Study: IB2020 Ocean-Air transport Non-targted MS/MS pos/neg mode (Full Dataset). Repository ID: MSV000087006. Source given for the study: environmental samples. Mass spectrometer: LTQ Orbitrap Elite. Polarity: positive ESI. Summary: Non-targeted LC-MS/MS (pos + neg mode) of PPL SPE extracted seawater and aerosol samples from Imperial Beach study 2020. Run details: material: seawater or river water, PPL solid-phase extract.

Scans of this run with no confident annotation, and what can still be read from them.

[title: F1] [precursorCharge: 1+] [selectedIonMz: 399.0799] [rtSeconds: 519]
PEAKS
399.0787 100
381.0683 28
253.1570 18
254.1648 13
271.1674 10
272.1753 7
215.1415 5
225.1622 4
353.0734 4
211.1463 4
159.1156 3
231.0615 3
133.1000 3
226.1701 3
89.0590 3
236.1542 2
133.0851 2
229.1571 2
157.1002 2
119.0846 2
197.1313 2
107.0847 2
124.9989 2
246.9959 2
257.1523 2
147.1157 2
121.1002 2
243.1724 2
Precursor loses H2O to 381.0683, CH2O2 to 353.0734. Fragments with one fitting formula: 159.1156 C12H15+, 157.1002 C12H13+, 147.1157 C11H15+, 133.1000 C10H13+, 133.0851 C6H13O3+, 121.1002 C9H13+, 119.0846 C9H11+, 107.0847 C8H11+, 89.0590 C4H9O2+. No confident formula. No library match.

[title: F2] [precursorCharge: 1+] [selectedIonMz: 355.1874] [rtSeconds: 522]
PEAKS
355.1869 100 = C20H28NaO4+ (precursor)
187.0356 25 = C9H8NaO3+
285.0078 25
91.0567 21
98.9835 20
89.0590 13
85.1004 9 = C6H13+
303.0177 8
71.0848 8 = C5H11+
337.1770 8
295.1668 7 = C20H23O2+ (loss of H5NaO2)
337.2148 6
268.9772 5
57.0693 5 = C4H9+
124.9989 5
309.1820 4
281.1527 4 = C19H21O2+ (loss of CH7NaO2)
73.0462 4
155.0084 4
97.1003 4 = C7H13+
295.1300 4
114.0726 3
133.1008 3 = C10H13+
109.1006 3 = C8H13+
95.0849 3 = C7H11+
323.1256 3
135.0794 3 = C9H11O+
189.0896 3 = C12H13O2+
Likely formula C20H28O4 ([M+Na]+, ion C20H28NaO4+). This ion alone may not settle the call.

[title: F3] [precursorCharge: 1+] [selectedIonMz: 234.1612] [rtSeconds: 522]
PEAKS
234.1605 100 = C12H25ClNO+ (precursor)
163.1471 21
198.1841 18 = C12H24NO+ (loss of HCl)
181.1576 13
83.0848 7 = C6H11+
97.1004 7 = C7H13+
114.0905 6 = C6H12NO+
100.0749 4 = C5H10NO+
111.0797 4 = C7H11O+
107.0847 4 = C8H11+
128.1062 3 = C7H14NO+
121.1003 3 = C9H13+
125.0953 3 = C8H13O+
95.0847 3 = C7H11+
81.0692 3 = C6H9+
97.0640 3 = C6H9O+
142.1216 2 = C8H16NO+ (loss of C4H9Cl)
109.1004 2 = C8H13+
173.0951 2
69.0693 2 = C5H9+
222.0452 2
139.1110 2
123.1161 2 = C9H15+
135.1159 2
86.0592 2 = C4H8NO+
214.0404 2
93.0692 1 = C7H9+
190.0405 1
Best ion formula, uncertain: C12H25ClNO+.

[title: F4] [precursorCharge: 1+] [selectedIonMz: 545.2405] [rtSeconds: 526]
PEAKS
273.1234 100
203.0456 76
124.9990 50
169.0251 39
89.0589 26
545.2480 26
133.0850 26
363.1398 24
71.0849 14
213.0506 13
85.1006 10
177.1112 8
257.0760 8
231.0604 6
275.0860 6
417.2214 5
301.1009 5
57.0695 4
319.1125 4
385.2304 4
The ion at 273.1234 would be the monomer if this is a proton-bound dimer. Fragments with one fitting formula: 133.0850 C6H13O3+, 89.0589 C4H9O2+, 85.1006 C6H13+, 71.0849 C5H11+. No confident formula. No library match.

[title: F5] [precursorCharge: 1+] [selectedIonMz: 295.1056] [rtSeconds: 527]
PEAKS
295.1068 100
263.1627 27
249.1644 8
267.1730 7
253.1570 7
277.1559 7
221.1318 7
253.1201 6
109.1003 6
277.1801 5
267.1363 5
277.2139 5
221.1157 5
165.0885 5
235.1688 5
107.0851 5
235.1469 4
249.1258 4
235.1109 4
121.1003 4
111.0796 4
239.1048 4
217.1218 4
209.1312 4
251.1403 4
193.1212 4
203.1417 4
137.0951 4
Fragments with one fitting formula: 137.0951 C9H13O+, 121.1003 C9H13+, 111.0796 C7H11O+, 109.1003 C8H13+, 107.0851 C8H11+. No confident formula. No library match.

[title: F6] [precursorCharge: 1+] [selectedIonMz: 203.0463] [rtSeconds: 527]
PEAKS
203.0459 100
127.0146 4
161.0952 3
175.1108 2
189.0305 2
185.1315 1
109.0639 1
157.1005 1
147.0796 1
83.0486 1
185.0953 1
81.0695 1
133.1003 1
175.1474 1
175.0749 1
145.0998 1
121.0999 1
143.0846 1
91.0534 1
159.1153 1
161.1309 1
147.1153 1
Best ion formula, uncertain: C8H12O4P+.

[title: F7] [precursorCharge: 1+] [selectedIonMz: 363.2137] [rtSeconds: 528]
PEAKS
363.2129 100 = C19H32NaO5+ (precursor)
345.2033 3
121.0999 2 = C9H13+
147.1157 2 = C11H15+
331.1502 2
331.1866 2 = C18H28NaO4+ (loss of CH4O)
203.1053 2
155.1048 2 = C9H15O2+
133.1002 2 = C10H13+
299.2345 2
145.0999 2 = C11H13+
151.0745 2 = C9H11O2+
285.1821 2 = C19H25O2+ (loss of H7NaO3)
219.1356 2 = C14H19O2+
345.1665 2
119.0841 2 = C9H11+
175.1104 2 = C12H15O+
193.1210 1 = C12H17O2+
159.1154 1 = C12H15+
137.0953 1 = C9H13O+
327.1900 1
187.1098 1 = C13H15O+
189.0894 1 = C12H13O2+
267.1715 1
313.1773 1
135.0791 1 = C9H11O+
321.1802 1
299.1611 1
Best ion formula, uncertain: C19H32NaO5+. A better scan would help confirm this.

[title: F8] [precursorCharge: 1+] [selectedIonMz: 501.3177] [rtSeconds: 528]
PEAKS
319.1132 100 = C10H24O9P+
133.0851 94 = C6H13O3+
124.9990 87 = C2H6O4P+
169.0250 80 = C4H10O5P+
89.0590 62 = C4H9O2+
85.1004 22 = C6H13+
71.0849 20 = C5H11+
213.0512 18 = C6H14O6P+
257.0765 17 = C8H18O7P+
275.0873 16 = C8H20O8P+
231.0606 12 = C6H16O7P+
373.1967 11 = C15H34O8P+
57.0695 11 = C4H9+
177.1115 9 = C8H17O4+
187.0366 8
109.1006 7 = C8H13+
483.2665 7
301.1043 7
121.1003 7 = C9H13+
147.0792 5 = C10H11O+
367.1802 5
161.0953 5 = C11H13O+
191.1061 5 = C12H15O2+
147.1163 5 = C11H15+
231.1357 5 = C15H19O2+
97.1004 4 = C7H13+
205.1221 4
237.1625 4 = C18H21+
[M+H]+ of C23H49O9P; a weak lead is CCCCCCCCCCCCCOCCOCCOCCOCCOCCOP(=O)(O)O or something close to it. Likely class: Organic phosphoric acids and derivatives.
Candidates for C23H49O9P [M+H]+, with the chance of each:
  21% CCCCCCCCCCCCCOCCOCCOCCOCCOCCOP(=O)(O)O
  79% something else

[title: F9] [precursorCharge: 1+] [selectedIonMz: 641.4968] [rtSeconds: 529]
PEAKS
135.1160 100 = C10H15+
121.1003 88 = C9H13+
109.1005 75 = C8H13+
81.0693 71 = C6H9+
95.0848 71 = C7H11+
369.3496 71
151.0747 63 = C9H11O2+
149.1314 60 = C11H17+
157.0855 60 = C8H13O3+
105.0690 58 = C8H9+
145.1003 51 = C11H13+
131.0849 44 = C10H11+
147.1160 42 = C11H15+
133.1002 41 = C10H13+
161.1317 41 = C12H17+
123.1162 40 = C9H15+
171.1161 38 = C13H15+
93.0694 34 = C7H9+
387.3590 34 = C27H47O+
175.1468 34 = C13H19+
107.0848 32 = C8H11+
159.1159 31 = C12H15+
165.0906 31 = C10H13O2+
79.0537 29 = C6H7+
519.4210 27 = C29H59O7+
119.0853 27 = C9H11+
133.0643 25 = C9H9O+
173.1322 24 = C13H17+
Likely formula C37H68O8 ([M+H]+, ion C37H69O8+).

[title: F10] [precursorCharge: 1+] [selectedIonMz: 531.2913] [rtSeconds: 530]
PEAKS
261.0353 100 = C6H14O9P+
98.9833 61 = H4O4P+
75.0433 44 = C3H7O2+
109.0275 39 = C6H5O2+
163.0589 31 = C6H11O5+
81.0327 17 = C5H5O+
271.2609 16 = C17H35O2+
85.1004 15 = C6H13+
71.0849 15 = C5H11+
127.0379 15 = C6H7O3+
155.0096 12 = C3H8O5P+
173.0196 11 = C3H10O6P+
124.9989 11 = C2H6O4P+
145.0483 9 = C6H9O4+
169.0246 8 = C4H10O5P+
99.0433 7 = C5H7O2+
57.0694 6 = C4H9+
89.0594 4 = C4H9O2+
133.0853 4 = C6H13O3+
403.2062 4 = C16H36O9P+
97.1007 4
57.0336 3
243.0263 3
85.0279 3
Probably LPI O-14:0, C23H47O11P, as [M+H]+.

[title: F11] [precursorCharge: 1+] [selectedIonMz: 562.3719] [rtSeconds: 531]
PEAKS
104.1062 100 = C5H14NO+
562.3708 80 = C32H52NO7+ (precursor)
132.1011 36 = C6H14NO2+
178.1063 9 = C7H16NO4+
Best ion formula, uncertain: C32H52NO7+.

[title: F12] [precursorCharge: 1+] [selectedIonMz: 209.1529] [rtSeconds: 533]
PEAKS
209.1518 100 = C13H21O2+ (precursor)
85.0277 2 = C4H5O2+
181.0992 2
191.1422 2 = C13H19O+ (loss of H2O)
194.1079 1
153.0901 1 = C9H13O2+ (loss of C4H8)
149.1314 1 = C11H17+ (loss of C2H4O2)
149.0951 1 = C10H13O+ (loss of C3H8O)
191.1061 1
135.0796 1 = C9H11O+ (loss of C4H10O)
135.1157 1 = C10H15+ (loss of C3H6O2)
173.1311 1 = C13H17+ (loss of 2 H2O)
167.0838 1
163.1468 1 = C12H19+ (loss of CH2O2)
167.1051 1 = C10H15O2+ (loss of C3H6)
151.1100 1 = C10H15O+ (loss of C3H6O)
Likely formula C13H20O2 ([M+H]+, ion C13H21O2+).

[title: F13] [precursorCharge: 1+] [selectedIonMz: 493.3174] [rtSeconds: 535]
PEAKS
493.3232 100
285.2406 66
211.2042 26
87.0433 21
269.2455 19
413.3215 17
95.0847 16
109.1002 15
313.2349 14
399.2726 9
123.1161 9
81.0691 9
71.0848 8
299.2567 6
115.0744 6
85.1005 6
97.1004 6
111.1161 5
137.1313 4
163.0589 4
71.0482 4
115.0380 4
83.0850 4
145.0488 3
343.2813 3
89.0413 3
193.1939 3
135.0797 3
Formula candidates: C25H49O7S+ (94% of fragment height); C27H46N2O4P+ (86% of fragment height). Top candidate: [M+H]+ of C25H48O7S. If C25H49O7S+: main product ions: 399.2726 C22H39O6+, 343.2813 C20H39O4+, 313.2349 C18H33O4+, 299.2567 C18H35O3+, 285.2406 C17H33O3+, 269.2455 C17H33O2+, 211.2042 C14H27O+, 193.1939 C14H25+, 163.0589 C6H11O5+, 145.0488 C6H9O4+, 137.1313 C10H17+, 135.0797 C9H11O+, 123.1161 C9H15+, 115.0744 C6H11O2+, 115.0380 C5H7O3+, 111.1161 C8H15+, 109.1002 C8H13+, 97.1004 C7H13+, 95.0847 C7H11+, 89.0413 C4H9S+, 87.0433 C4H7O2+, 85.1005 C6H13+, 83.0850 C6H11+, 81.0691 C6H9+, 71.0848 C5H11+, 71.0482 C4H7O+. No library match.

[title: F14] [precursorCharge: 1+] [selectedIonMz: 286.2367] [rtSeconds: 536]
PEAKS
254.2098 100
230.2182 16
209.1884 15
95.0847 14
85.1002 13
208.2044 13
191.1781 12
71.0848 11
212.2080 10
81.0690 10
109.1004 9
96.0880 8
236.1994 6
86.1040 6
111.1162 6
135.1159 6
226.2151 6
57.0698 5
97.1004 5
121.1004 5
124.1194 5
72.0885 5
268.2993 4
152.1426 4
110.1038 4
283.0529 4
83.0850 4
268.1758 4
Precursor loses CH4O to 254.2098. Formula candidates: C16H32NO3+ (81% of fragment height). Top candidate: [M+H]+ of C16H31NO3. If C16H32NO3+: fragment formulas: 254.2098 C15H28NO2+, 236.1994 C15H26NO+, 226.2151 C14H28NO+, 209.1884 C14H25O+, 208.2044 C14H26N+, 191.1781 C14H23+, 152.1426 C10H18N+, 135.1159 C10H15+, 121.1004 C9H13+, 111.1162 C8H15+, 109.1004 C8H13+, 97.1004 C7H13+, 95.0847 C7H11+, 85.1002 C6H13+, 81.0690 C6H9+, 71.0848 C5H11+, 57.0698 C4H9+. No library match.

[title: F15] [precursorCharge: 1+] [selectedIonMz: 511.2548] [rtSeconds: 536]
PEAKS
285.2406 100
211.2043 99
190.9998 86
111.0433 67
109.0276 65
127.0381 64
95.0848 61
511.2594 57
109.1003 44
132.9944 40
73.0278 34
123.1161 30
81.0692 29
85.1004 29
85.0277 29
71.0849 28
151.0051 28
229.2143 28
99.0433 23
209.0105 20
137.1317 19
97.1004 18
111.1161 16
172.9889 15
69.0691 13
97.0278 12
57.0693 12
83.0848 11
Fragments with one fitting formula: 137.1317 C10H17+, 127.0381 C6H7O3+, 123.1161 C9H15+, 111.1161 C8H15+, 111.0433 C6H7O2+, 109.1003 C8H13+, 109.0276 C6H5O2+, 99.0433 C5H7O2+, 97.1004 C7H13+, 97.0278 C5H5O2+, 95.0848 C7H11+, 85.1004 C6H13+, 85.0277 C4H5O2+, 83.0848 C6H11+, 81.0692 C6H9+, 73.0278 C3H5O2+, 71.0849 C5H11+, 69.0691 C5H9+, 57.0693 C4H9+. No confident formula. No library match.

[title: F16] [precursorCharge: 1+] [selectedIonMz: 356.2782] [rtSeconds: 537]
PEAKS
158.1167 100 = C8H16NO2+
176.1272 71 = C8H18NO3+
98.9837 28
187.0360 26
140.1066 23 = C8H14NO+
338.2694 16
338.1776 15
71.0854 14 = C5H11+
284.8017 14
328.1896 13
65.0952 10
314.1744 9
338.2129 9
228.1448 9
186.0070 9
176.9154 9
116.1360 8
260.0789 8
156.9477 8
85.9388 8
85.1002 8 = C6H13+
85.9861 8 = C2NO3+
69.0734 7
Likely formula C20H37NO4 ([M+H]+, ion C20H38NO4+).

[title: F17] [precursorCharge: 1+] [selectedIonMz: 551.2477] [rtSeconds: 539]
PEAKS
325.2327 100 = C17H34NaO4+
471.3261 24
309.1652 16 = C15H26NaO5+
149.0956 15 = C10H13O+
321.3198 11
505.2544 10
435.4870 10
519.2404 10
200.8820 10
167.1054 9 = C10H15O2+
301.7437 9
233.1520 9 = C15H21O2+
121.0648 9 = C8H9O+
98.1273 9
101.0212 8 = C2H6NaO3+
121.0999 8 = C9H13+
308.0648 8
55.9528 8
77.8883 8
A weak lead: SQMG 14:0, C23H44O11S, [M+Na]+. A better scan would help confirm this.

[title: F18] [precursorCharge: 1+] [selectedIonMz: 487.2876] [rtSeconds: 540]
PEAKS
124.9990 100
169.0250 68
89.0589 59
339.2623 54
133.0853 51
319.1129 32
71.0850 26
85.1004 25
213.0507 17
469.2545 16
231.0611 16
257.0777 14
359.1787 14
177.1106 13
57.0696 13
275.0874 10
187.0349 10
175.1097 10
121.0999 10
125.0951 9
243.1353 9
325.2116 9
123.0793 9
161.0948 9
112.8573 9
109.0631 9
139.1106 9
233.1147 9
Fragments with one fitting formula: 161.0948 C11H13O+, 139.1106 C9H15O+, 133.0853 C6H13O3+, 125.0951 C8H13O+, 123.0793 C8H11O+, 89.0589 C4H9O2+, 85.1004 C6H13+, 71.0850 C5H11+, 57.0696 C4H9+. No confident formula. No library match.

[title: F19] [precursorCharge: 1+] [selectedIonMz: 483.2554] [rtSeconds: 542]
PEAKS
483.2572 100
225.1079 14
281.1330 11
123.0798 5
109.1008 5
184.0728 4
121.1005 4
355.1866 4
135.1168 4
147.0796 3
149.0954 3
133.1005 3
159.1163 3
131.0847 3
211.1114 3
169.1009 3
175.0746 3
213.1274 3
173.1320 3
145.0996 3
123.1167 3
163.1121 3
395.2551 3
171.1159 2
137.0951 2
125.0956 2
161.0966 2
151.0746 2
Fragments with one fitting formula: 171.1159 C13H15+, 151.0746 C9H11O2+, 149.0954 C10H13O+, 137.0951 C9H13O+, 133.1005 C10H13+, 131.0847 C10H11+, 125.0956 C8H13O+, 123.0798 C8H11O+, 121.1005 C9H13+, 109.1008 C8H13+. No confident formula. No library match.
